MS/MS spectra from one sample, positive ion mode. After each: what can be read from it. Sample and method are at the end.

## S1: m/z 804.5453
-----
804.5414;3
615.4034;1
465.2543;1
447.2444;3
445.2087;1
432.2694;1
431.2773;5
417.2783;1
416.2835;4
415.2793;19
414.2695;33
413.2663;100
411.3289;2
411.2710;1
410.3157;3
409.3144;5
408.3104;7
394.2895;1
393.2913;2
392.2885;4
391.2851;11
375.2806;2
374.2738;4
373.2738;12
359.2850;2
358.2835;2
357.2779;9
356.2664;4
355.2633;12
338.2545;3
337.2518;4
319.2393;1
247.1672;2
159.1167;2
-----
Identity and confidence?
Tentative composition C48H76NaO8+. What was isolated is the M+1 isotope of that ion. Confidence 0.63. Elutes at 5.6 min.

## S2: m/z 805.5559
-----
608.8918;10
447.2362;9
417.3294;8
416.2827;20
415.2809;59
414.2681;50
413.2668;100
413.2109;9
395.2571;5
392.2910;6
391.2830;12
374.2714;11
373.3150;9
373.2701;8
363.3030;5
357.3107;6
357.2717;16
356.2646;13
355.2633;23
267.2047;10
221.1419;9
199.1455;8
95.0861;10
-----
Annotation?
C48H78NaO8+; most likely C48H78O8 as [M+Na]+. No structure assigned. This ion alone may not settle the call. Confidence 0.74. Elutes at 5.6 min.
Assigned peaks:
- 95.0861 C7H11+
- 355.2633 C24H35O2+
- 357.3107 C23H42NaO+
- 373.2701 C22H38NaO3+
- 415.2809 C24H40NaO4+

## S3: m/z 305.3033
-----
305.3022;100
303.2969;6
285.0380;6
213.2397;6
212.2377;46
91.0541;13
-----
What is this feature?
Ion formula C21H38N+; adduct and structure open. Likely class: Benzene and substituted derivatives. What was isolated is the M+1 isotope of that ion. Confidence 0.98. Elutes at 6.7 min.

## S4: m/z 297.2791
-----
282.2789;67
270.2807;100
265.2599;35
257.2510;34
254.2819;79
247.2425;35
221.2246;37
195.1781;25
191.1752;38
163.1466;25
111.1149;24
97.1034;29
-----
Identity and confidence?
Tentative composition C19H37O2+. Much of the strong signal is not assigned to this ion. Elutes at 6.8 min.

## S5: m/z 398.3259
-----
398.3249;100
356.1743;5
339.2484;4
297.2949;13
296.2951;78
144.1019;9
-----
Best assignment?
Tentatively the lipid CAR 16:1 (C23H44NO4, [M]+). Confidence 0.57. Elutes at 6.9 min.
Assigned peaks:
- 144.1019 C7H14NO2+
- 296.2951 C19H38NO+
- 398.3249 precursor

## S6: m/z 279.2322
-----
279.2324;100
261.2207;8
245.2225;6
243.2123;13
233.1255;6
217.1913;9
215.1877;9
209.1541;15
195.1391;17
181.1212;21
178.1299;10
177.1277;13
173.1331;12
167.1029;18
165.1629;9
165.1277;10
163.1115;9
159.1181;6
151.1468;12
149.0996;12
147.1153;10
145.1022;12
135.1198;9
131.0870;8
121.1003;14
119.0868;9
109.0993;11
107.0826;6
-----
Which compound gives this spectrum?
C18H31O2+; most likely C18H30O2 as [M+H]+. No structure assigned. Elutes at 7.1 min.

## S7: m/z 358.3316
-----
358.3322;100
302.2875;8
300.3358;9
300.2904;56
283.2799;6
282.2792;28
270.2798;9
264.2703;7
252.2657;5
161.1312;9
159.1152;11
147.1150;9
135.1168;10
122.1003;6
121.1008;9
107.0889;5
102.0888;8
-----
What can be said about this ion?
Ion formula C21H44NO3+; adduct and structure open. This scan alone may not settle the call. Confidence 0.92. Elutes at 7.2 min.
Assigned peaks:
- 121.1008 C9H13+
- 135.1168 C10H15+
- 270.2798 C17H36NO+
- 282.2792 C18H36NO+
- 300.2904 C18H38NO2+
- 358.3322 precursor

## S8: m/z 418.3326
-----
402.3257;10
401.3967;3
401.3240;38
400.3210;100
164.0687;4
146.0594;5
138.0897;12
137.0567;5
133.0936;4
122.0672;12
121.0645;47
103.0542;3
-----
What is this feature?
C26H44NO3+; most likely C26H43NO3 as [M+H]+. No structure assigned. Confidence 0.83. Elutes at 7.4 min.
Assigned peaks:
- 121.0645 C8H9O+
- 146.0594 C9H8NO+
- 400.3210 C26H42NO2+

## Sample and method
Species: Homo sapiens
MS platform: maXis
Study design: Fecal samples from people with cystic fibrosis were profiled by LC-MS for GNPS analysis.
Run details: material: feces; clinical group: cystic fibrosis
Data set: CF Fecal study
Tags: cystic fibrosis, fecal
Repository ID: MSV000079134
